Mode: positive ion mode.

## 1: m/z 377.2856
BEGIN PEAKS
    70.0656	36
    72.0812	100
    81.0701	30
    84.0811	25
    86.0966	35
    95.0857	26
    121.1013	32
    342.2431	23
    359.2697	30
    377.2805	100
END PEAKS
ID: Fragments with one fitting formula: 86.0966 C5H12N+, 72.0812 C4H10N+, 70.0656 C4H8N+. Often a marker: 86.0966 (leucine or isoleucine immonium), 70.0656 (proline immonium); isomers are possible. Ranked ion formulas (unconfirmed): C19H41N2O3S+ (86% of fragment height). Elutes at 2.8 min.

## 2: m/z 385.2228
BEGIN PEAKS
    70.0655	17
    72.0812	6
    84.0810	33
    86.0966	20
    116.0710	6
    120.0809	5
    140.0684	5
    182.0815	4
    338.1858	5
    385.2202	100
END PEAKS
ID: Fragments with one fitting formula: 86.0966 C5H12N+, 84.0810 C5H10N+, 70.0655 C4H8N+. Often a marker: 86.0966 (leucine or isoleucine immonium), 84.0810 (lysine or pipecolate immonium), 70.0655 (proline immonium); isomers are possible. Ranked ion formulas (unconfirmed): C21H29N4O3+ (93% of fragment height). The first would be C21H28N4O3 as [M+H]+. Elutes at 2.8 min.

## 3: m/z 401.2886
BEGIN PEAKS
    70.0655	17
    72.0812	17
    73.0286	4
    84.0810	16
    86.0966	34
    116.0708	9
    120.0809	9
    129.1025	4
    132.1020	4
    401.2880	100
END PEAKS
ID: Fragments with one fitting formula: 86.0966 C5H12N+, 72.0812 C4H10N+, 70.0655 C4H8N+. Often a marker: 86.0966 (leucine or isoleucine immonium), 70.0655 (proline immonium); isomers are possible. Elutes at 2.8 min.

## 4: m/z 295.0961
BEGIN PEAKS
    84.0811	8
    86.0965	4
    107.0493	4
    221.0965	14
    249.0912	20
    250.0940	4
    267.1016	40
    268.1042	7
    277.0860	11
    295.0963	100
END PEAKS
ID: Mass differences fit H2O to 277.0860, CO to 267.1016, CH2O2 to 249.0912, C2H2O3 to 221.0965. Fragments with one fitting formula: 86.0965 C5H12N+, 84.0811 C5H10N+. Often a marker: 84.0811 (lysine or pipecolate immonium); isomers are possible. Ranked ion formulas (unconfirmed): C10H19N2O6S+ (83% of fragment height). The first would be C10H18N2O6S as [M+H]+. Elutes at 2.9 min.

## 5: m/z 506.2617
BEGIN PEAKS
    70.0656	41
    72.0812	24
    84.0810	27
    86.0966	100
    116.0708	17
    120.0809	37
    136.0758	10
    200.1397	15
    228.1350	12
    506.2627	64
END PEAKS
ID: Fragments with one fitting formula: 86.0966 C5H12N+, 84.0810 C5H10N+, 70.0656 C4H8N+. Often a marker: 86.0966 (leucine or isoleucine immonium), 84.0810 (lysine or pipecolate immonium), 70.0656 (proline immonium); isomers are possible. Elutes at 2.8 min.

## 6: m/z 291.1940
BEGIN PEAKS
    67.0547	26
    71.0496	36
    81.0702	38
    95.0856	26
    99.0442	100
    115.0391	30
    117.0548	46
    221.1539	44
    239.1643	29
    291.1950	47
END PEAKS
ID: Fragments with one fitting formula: 117.0548 C5H9O3+, 81.0702 C6H9+, 71.0496 C4H7O+. Elutes at 2.9 min.

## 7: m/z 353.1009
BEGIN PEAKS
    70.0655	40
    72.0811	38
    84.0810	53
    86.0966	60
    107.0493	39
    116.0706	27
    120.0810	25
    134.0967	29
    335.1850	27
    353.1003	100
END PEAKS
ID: Fragments with one fitting formula: 86.0966 C5H12N+, 84.0810 C5H10N+, 70.0655 C4H8N+. Often a marker: 86.0966 (leucine or isoleucine immonium), 84.0810 (lysine or pipecolate immonium), 70.0655 (proline immonium); isomers are possible. Ranked ion formulas (unconfirmed): C12H21N2O8S+ (83% of fragment height). Elutes at 2.8 min.

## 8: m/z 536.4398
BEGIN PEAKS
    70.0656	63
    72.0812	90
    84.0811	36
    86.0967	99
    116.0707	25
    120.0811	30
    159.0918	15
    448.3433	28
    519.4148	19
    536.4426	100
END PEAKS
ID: Mass differences fit NH3 to 519.4148. Likely formula C31H57N3O4 ([M+H]+, ion C31H58N3O4+). Elutes at 2.8 min.

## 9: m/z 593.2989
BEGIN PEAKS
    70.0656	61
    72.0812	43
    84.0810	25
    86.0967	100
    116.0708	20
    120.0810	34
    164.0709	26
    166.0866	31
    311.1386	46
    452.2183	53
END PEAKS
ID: Likely formula C32H40N4O7 ([M+H]+, ion C32H41N4O7+). A better scan would help confirm this. Elutes at 2.8 min.

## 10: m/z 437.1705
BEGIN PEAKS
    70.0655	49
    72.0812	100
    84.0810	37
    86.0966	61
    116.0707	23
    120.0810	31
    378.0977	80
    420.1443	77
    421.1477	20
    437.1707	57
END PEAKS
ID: Mass differences fit NH3 to 420.1443, C3H9N to 378.0977. Fragments with one fitting formula: 86.0966 C5H12N+, 72.0812 C4H10N+, 70.0655 C4H8N+. Often a marker: 86.0966 (leucine or isoleucine immonium), 70.0655 (proline immonium); isomers are possible. Ranked ion formulas (unconfirmed): C24H25N2O6+ (91% of fragment height); C16H29N4O8S+ (91% of fragment height). Elutes at 2.9 min.

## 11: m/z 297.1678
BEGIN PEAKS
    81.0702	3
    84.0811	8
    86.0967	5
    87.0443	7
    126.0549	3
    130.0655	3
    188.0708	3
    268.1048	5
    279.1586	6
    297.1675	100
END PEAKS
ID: Mass differences fit H2O to 279.1586. Fragments with one fitting formula: 87.0443 C4H7O2+, 86.0967 C5H12N+, 84.0811 C5H10N+. Often a marker: 86.0967 (leucine or isoleucine immonium), 84.0811 (lysine or pipecolate immonium); isomers are possible. Elutes at 2.9 min.

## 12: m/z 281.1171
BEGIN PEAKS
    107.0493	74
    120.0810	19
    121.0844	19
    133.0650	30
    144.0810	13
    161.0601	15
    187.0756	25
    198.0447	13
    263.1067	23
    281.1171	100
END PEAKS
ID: Mass differences fit H2O to 263.1067. Fragments with one fitting formula: 144.0810 C10H10N+. Elutes at 2.8 min.

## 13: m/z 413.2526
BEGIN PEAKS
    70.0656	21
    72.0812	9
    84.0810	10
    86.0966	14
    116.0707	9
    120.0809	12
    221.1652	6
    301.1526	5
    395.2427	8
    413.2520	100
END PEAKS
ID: Mass differences fit H2O to 395.2427. Fragments with one fitting formula: 86.0966 C5H12N+, 84.0810 C5H10N+, 70.0656 C4H8N+. Often a marker: 86.0966 (leucine or isoleucine immonium), 84.0810 (lysine or pipecolate immonium), 70.0656 (proline immonium); isomers are possible. Elutes at 2.9 min.

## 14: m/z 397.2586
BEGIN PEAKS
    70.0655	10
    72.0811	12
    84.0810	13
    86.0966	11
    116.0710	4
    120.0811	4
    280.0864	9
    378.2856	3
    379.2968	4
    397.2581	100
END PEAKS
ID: Fragments with one fitting formula: 86.0966 C5H12N+, 84.0810 C5H10N+, 72.0811 C4H10N+. Often a marker: 86.0966 (leucine or isoleucine immonium), 84.0810 (lysine or pipecolate immonium); isomers are possible. Ranked ion formulas (unconfirmed): C23H33N4O2+ (65% of fragment height). Elutes at 2.9 min.

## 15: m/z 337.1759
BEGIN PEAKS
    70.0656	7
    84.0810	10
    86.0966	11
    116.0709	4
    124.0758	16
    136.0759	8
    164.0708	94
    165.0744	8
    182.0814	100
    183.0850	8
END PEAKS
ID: Likely formula C17H24N2O5 ([M+H]+, ion C17H25N2O5+). A better scan would help confirm this. Elutes at 2.8 min.

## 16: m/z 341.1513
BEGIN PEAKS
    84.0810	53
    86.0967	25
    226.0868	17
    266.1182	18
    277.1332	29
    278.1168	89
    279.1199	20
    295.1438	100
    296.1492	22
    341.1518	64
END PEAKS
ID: Mass differences fit C2H5NO2 to 266.1182. Fragments with one fitting formula: 86.0967 C5H12N+, 84.0810 C5H10N+. Often a marker: 86.0967 (leucine or isoleucine immonium), 84.0810 (lysine or pipecolate immonium); isomers are possible. Ranked ion formulas (unconfirmed): C19H21N2O4+ (79% of fragment height). Elutes at 2.9 min.

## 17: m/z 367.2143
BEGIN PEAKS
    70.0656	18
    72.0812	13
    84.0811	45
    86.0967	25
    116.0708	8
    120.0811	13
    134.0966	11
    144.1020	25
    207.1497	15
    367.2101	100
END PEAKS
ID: Fragments with one fitting formula: 86.0967 C5H12N+, 84.0811 C5H10N+, 70.0656 C4H8N+. Often a marker: 86.0967 (leucine or isoleucine immonium), 84.0811 (lysine or pipecolate immonium), 70.0656 (proline immonium); isomers are possible. Ranked ion formulas (unconfirmed): C21H27N4O2+ (94% of fragment height); C20H32ClN2O2+ (86% of fragment height). Elutes at 2.8 min.

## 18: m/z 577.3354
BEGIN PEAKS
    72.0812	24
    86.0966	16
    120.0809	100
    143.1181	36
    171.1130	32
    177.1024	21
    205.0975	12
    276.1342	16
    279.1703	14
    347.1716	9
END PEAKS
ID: Likely formula C28H44N6O7 ([M+H]+, ion C28H45N6O7+). Elutes at 2.8 min.

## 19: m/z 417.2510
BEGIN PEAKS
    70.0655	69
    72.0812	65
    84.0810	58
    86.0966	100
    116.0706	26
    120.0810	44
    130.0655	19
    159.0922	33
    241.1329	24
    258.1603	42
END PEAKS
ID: Tentatively CCC(C)C(NC(=O)C(NC(=O)C(N)Cc1c[nH]c2ccccc12)C(C)C)C(=O)O or a related isomer (C22H32N4O4, [M+H]+). A better scan would help confirm this. Elutes at 2.9 min.
Candidates for C22H32N4O4 [M+H]+, with the chance of each: CCC(C)C(NC(=O)C(NC(=O)C(N)Cc1c[nH]c2ccccc12)C(C)C)C(=O)O, p=33%; CC(C)CC(NC(=O)C(NC(=O)C(N)Cc1c[nH]c2ccccc12)C(C)C)C(=O)O, p=15%; none of these, p=52%

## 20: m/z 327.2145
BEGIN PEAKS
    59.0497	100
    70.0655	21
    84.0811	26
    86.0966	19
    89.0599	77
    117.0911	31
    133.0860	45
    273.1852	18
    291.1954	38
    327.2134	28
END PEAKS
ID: Fragments with one fitting formula: 89.0599 C4H9O2+, 84.0811 C5H10N+, 59.0497 C3H7O+. Often a marker: 89.0599 (polyethylene glycol unit), 84.0811 (lysine or pipecolate immonium); isomers are possible. Elutes at 2.9 min.

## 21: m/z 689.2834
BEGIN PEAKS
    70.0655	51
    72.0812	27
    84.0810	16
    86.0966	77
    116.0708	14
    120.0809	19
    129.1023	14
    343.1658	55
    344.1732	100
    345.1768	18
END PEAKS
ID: Fragments with one fitting formula: 86.0966 C5H12N+, 72.0812 C4H10N+, 70.0655 C4H8N+. Often a marker: 86.0966 (leucine or isoleucine immonium), 70.0655 (proline immonium); isomers are possible. Elutes at 2.8 min.

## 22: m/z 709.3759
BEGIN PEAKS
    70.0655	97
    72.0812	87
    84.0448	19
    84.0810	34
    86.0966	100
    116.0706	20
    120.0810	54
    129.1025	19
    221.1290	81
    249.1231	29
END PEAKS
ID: Fragments with one fitting formula: 86.0966 C5H12N+, 72.0812 C4H10N+, 70.0655 C4H8N+. Often a marker: 86.0966 (leucine or isoleucine immonium), 70.0655 (proline immonium); isomers are possible. Elutes at 2.8 min.

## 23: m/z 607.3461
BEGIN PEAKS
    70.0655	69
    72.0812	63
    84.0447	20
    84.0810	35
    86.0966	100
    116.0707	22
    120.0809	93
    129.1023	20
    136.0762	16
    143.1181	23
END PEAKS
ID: Ion formula probably C32H48N4NaO6+. Another ion of the same compound would help confirm this. Elutes at 2.8 min.

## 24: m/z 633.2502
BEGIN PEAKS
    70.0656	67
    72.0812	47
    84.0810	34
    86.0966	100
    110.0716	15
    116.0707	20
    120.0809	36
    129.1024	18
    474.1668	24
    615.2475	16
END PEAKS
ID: Fragments with one fitting formula: 86.0966 C5H12N+, 72.0812 C4H10N+, 70.0656 C4H8N+. Often a marker: 86.0966 (leucine or isoleucine immonium), 70.0656 (proline immonium); isomers are possible. Elutes at 2.9 min.

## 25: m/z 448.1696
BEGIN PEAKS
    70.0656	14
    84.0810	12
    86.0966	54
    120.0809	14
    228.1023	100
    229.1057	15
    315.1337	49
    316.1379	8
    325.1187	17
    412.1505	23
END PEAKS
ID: Mass differences fit 2 H2O to 412.1505. Fragments with one fitting formula: 86.0966 C5H12N+, 84.0810 C5H10N+, 70.0656 C4H8N+. Often a marker: 86.0966 (leucine or isoleucine immonium); isomers are possible. Ranked ion formulas (unconfirmed): C21H26N3O8+ (97% of fragment height). Elutes at 2.9 min.

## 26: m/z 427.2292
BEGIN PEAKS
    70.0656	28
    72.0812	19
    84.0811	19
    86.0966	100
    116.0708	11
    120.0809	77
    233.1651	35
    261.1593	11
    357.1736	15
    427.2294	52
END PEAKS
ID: Fragments with one fitting formula: 86.0966 C5H12N+, 72.0812 C4H10N+, 70.0656 C4H8N+. Often a marker: 86.0966 (leucine or isoleucine immonium), 70.0656 (proline immonium); isomers are possible. Elutes at 2.9 min.

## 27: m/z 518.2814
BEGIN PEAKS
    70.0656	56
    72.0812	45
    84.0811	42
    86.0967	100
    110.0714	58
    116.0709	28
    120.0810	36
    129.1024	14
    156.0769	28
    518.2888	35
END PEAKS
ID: Ion formula probably C22H40N5O9+. The call may need more than this one scan. Elutes at 3.0 min.

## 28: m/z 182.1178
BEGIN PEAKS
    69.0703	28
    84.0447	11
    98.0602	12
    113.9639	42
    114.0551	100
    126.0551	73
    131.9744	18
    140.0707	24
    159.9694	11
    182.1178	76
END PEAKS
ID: Mass differences fit C3H6 to 140.0707, C4H8 to 126.0551, C5H8 to 114.0551. Likely formula C10H15NO2 ([M+H]+, ion C10H16NO2+). Elutes at 2.8 min.

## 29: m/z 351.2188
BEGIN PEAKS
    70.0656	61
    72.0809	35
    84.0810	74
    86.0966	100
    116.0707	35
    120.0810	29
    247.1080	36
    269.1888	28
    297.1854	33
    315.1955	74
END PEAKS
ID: Fragments with one fitting formula: 86.0966 C5H12N+, 84.0810 C5H10N+, 70.0656 C4H8N+. Often a marker: 86.0966 (leucine or isoleucine immonium), 84.0810 (lysine or pipecolate immonium), 70.0656 (proline immonium); isomers are possible. Elutes at 2.8 min.

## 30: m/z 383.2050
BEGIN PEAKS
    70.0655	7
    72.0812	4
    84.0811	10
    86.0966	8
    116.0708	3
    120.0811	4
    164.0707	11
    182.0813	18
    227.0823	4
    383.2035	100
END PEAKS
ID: Fragments with one fitting formula: 86.0966 C5H12N+, 84.0811 C5H10N+, 70.0655 C4H8N+. Often a marker: 86.0966 (leucine or isoleucine immonium), 84.0811 (lysine or pipecolate immonium), 70.0655 (proline immonium); isomers are possible. Elutes at 2.9 min.

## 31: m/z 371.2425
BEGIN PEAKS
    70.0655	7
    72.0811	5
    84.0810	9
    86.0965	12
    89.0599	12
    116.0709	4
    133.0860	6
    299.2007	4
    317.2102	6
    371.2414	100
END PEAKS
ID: Mass differences fit 3 H2O to 317.2102. Fragments with one fitting formula: 89.0599 C4H9O2+, 86.0965 C5H12N+, 84.0810 C5H10N+. Often a marker: 89.0599 (polyethylene glycol unit), 86.0965 (leucine or isoleucine immonium), 84.0810 (lysine or pipecolate immonium); isomers are possible. Elutes at 2.9 min.

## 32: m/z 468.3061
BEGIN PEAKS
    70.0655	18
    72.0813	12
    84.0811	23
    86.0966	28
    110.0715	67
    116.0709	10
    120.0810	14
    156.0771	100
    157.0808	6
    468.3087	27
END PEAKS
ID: Ion formula probably C24H42N3O6+. A better scan would help confirm this. Elutes at 2.9 min.

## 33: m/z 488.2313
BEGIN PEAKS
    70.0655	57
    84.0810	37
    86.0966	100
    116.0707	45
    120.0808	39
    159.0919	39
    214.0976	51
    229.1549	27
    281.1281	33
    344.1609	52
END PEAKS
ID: [M+H]+ of C27H29N5O4; probably NC(Cc1c[nH]c2ccccc12)C(=O)NC(Cc1c[nH]c2ccccc12)C(=O)N1CCCC1C(=O)O or a near isomer. Elutes at 2.9 min.
Candidates for C27H29N5O4 [M+H]+, with the chance of each: NC(Cc1c[nH]c2ccccc12)C(=O)NC(Cc1c[nH]c2ccccc12)C(=O)N1CCCC1C(=O)O, p=72%; none of these, p=28%

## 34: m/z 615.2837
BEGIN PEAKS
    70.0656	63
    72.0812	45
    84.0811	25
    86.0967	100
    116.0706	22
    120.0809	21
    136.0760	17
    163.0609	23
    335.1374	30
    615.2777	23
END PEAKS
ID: Fragments with one fitting formula: 86.0967 C5H12N+, 72.0812 C4H10N+, 70.0656 C4H8N+. Often a marker: 86.0967 (leucine or isoleucine immonium), 70.0656 (proline immonium); isomers are possible. Elutes at 2.8 min.

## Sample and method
Sample origin: Mus musculus
Instrument: Q Exactive
Strain: C57BL/6N
Material: feces
Method: C18 UHPLC, Q Exactive, positive mode
Dataset: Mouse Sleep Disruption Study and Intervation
Keywords: Sleep Disruption
